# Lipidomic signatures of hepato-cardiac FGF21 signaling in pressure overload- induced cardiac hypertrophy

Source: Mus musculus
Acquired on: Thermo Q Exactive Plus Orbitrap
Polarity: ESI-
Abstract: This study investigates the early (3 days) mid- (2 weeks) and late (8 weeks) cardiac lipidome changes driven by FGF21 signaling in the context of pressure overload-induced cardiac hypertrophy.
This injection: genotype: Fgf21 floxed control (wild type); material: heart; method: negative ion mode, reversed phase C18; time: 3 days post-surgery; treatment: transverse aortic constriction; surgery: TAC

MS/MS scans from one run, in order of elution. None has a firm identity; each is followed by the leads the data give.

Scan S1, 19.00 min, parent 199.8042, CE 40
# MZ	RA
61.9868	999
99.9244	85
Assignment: Reads as inorganic or metal-containing ion. (p = 0.80) The spectrum may be mixed.

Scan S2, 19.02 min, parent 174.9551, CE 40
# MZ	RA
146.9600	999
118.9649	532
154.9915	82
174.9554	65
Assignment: Reads as inorganic or metal-containing ion. (p = 0.80)

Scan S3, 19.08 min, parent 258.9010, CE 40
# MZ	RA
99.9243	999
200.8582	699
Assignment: Reads as inorganic or metal-containing ion. (p = 0.80)
